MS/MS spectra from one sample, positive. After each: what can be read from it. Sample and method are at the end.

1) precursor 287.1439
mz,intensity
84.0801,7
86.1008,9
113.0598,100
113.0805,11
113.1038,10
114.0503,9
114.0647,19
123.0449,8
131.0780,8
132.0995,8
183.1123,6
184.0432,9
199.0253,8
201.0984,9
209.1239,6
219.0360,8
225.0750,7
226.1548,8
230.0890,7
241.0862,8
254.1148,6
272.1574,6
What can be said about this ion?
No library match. No confident formula. Fragments with one fitting formula: 113.0805 C4H9N4+, 84.0801 C5H10N+. RT 0.9 min.

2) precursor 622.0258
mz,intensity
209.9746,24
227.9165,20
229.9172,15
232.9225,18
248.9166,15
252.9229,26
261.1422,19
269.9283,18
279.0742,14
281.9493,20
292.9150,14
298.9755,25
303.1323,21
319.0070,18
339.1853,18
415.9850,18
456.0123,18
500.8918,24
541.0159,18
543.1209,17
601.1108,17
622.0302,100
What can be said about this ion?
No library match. No confident formula. RT 1.7 min.

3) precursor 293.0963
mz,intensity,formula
84.0492,20,
95.0883,19,
107.0680,20,
120.0791,24,C8H10N+
120.1115,18,
123.0340,23,
132.0646,95,C5H10NO3+
134.0474,16,
160.0609,59,C6H10NO4+
161.0676,17,
166.0831,28,
170.0601,17,
178.0653,20,
186.1024,14,
188.0678,31,
205.0963,26,
259.2069,13,
265.9512,14,
276.1078,24,
283.1342,18,
285.0676,17,
293.0977,100,precursor
What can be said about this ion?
[M+H]+ of C10H16N2O8; best candidate, uncertain: EDTA, O=C(O)CN(CCN(CC(=O)O)CC(=O)O)CC(=O)O. Estimated probability 0.58. RT 1.9 min.
Possible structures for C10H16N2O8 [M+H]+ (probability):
- EDTA, O=C(O)CN(CCN(CC(=O)O)CC(=O)O)CC(=O)O, p=0.58
- other, p=0.42

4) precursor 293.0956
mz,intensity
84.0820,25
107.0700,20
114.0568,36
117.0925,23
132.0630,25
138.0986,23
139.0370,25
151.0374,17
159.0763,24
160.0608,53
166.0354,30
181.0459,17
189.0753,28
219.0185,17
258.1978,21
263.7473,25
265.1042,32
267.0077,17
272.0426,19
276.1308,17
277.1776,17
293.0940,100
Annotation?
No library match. No confident formula. Fragments with one fitting formula: 114.0568 C5H8NO2+, 107.0700 C4H11O3+, 84.0820 C5H10N+. RT 2.4 min.

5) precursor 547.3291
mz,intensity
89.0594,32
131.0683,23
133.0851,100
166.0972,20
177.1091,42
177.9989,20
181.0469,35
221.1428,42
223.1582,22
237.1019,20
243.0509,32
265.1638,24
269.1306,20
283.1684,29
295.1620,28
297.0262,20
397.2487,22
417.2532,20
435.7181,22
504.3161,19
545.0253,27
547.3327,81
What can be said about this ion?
Ion formula probably C24H51O13+. A better scan would help confirm this. RT 2.9 min.

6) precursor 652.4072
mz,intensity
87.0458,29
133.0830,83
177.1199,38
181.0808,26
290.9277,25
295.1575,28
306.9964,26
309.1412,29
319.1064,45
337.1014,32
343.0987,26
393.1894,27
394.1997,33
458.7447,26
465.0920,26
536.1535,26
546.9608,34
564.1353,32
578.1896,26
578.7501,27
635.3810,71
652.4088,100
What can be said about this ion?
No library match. No confident formula. Neutral losses: NH3 to 635.3810. Fragments with one fitting formula: 87.0458 C4H7O2+. RT 3.0 min.

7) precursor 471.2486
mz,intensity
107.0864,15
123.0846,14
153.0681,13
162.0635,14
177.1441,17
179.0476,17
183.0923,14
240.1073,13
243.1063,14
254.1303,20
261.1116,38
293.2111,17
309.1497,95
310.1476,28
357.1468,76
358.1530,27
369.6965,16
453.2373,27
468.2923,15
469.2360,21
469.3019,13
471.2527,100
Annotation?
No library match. Tentative formulas, best first: C26H35N2O6+ (score 0.43, explains 80%). Neutral losses: H2O to 453.2373. Fragments with one fitting formula: 107.0864 C8H11+. RT 3.9 min.

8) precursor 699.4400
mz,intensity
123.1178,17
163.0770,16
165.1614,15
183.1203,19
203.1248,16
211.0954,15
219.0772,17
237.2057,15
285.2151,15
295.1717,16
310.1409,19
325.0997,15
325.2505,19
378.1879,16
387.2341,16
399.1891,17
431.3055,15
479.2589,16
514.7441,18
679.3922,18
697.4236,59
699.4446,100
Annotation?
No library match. No confident formula. Fragments with one fitting formula: 123.1178 C9H15+. RT 6.0 min.

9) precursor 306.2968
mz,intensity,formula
89.0611,23,
97.1007,20,C7H13+
99.1186,12,C7H15+
107.0705,100,C4H11O3+
109.1007,26,C8H13+
113.0569,50,
114.0588,17,
129.1514,13,
143.1065,13,C8H15O2+
228.2345,18,C14H30NO+ loss of C3H10O2
228.8757,19,
235.8974,14,
241.9987,18,
247.8767,14,
251.1988,21,
288.0130,23,
289.2726,61,C17H37O3+ loss of NH3
290.2737,19,
291.0763,5,
302.1438,12,
Which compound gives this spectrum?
Ion formula probably C17H40NO3+. Another ion of the same compound would help confirm this. Estimated probability 0.75. RT 7.1 min.

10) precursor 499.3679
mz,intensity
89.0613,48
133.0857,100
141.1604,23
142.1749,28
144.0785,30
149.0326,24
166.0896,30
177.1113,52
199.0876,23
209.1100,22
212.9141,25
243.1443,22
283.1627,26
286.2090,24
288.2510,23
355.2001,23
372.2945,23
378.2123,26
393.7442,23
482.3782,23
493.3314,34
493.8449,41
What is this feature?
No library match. No confident formula. Fragments with one fitting formula: 89.0613 C4H9O2+. RT 7.1 min.

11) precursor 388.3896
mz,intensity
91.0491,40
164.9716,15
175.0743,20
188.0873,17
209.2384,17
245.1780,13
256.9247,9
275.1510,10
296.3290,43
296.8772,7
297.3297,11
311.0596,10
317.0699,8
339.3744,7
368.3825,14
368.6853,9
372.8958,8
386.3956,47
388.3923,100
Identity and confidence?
Ion formula probably C27H50N+. A better scan would help confirm this. Much of the strong signal is not assigned to this ion. RT 7.5 min.

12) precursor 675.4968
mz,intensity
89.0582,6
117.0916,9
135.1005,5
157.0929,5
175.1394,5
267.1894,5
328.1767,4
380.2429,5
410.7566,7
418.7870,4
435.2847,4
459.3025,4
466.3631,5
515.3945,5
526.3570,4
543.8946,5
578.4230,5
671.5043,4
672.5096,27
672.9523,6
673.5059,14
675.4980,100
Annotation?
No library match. No confident formula. Fragments with one fitting formula: 135.1005 C6H15O3+, 89.0582 C4H9O2+. RT 7.8 min.

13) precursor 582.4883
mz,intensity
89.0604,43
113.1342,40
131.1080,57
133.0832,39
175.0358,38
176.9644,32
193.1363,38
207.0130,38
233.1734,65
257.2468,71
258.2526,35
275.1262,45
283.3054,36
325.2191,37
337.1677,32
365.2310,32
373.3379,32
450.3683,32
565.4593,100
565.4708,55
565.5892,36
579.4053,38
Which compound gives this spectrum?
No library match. No confident formula. Neutral losses: NH3 to 565.4593. Fragments with one fitting formula: 113.1342 C8H17+, 89.0604 C4H9O2+. RT 8.0 min.

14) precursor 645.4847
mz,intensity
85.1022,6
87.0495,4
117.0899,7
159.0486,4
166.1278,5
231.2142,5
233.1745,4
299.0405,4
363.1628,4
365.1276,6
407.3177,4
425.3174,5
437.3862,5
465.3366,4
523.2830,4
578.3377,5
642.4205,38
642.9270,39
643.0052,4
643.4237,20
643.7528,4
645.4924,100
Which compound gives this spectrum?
Ion formula probably C36H67O9+. The selected precursor is its M+2 isotope peak. RT 8.2 min.

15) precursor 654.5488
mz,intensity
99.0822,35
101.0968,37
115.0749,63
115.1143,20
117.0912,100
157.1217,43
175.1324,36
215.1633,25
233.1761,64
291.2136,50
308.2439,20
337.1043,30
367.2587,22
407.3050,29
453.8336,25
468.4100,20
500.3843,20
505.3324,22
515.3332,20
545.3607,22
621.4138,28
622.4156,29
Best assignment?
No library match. No confident formula. Fragments with one fitting formula: 99.0822 C6H11O+. RT 8.5 min.

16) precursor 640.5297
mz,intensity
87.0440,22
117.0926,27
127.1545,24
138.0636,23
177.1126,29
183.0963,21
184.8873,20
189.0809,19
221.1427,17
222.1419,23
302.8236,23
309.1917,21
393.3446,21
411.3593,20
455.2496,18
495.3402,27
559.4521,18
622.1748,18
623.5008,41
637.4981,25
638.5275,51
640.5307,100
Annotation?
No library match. No confident formula. Neutral losses: NH3 to 623.5008. Fragments with one fitting formula: 87.0440 C4H7O2+. RT 8.5 min.

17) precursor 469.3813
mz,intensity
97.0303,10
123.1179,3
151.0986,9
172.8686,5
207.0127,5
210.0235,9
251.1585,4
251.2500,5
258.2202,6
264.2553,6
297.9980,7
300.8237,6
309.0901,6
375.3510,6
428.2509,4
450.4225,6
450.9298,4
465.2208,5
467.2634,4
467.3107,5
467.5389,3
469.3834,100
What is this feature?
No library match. No confident formula. Fragments with one fitting formula: 123.1179 C9H15+, 97.0303 C5H5O2+. RT 8.6 min.

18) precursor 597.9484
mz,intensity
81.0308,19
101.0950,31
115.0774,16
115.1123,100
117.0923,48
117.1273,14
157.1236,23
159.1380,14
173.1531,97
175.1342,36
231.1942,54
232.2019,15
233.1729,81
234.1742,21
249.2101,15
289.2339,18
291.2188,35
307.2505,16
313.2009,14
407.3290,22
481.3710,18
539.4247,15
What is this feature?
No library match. No confident formula. Fragments with one fitting formula: 117.1273 C7H17O+. RT 8.7 min.

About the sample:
Organism: Homo sapiens
Instrument: maXis
Study design: Healthy volunteers wore silver-threaded (X-Static) and non-silver T-shirts in alternating phases over about 11 weeks. Skin swabs from armpits, chest and back, plus shirt swabs, were profiled by LC-MS/MS to see how silver clothing changes skin chemistry and microbiome.
Run details: clinical group: healthy; method: reverse phase C18, positive ESI, Maxis Impact II; time: Week 3; material: skin swab, armpit
Dataset: Lululemon clothes study
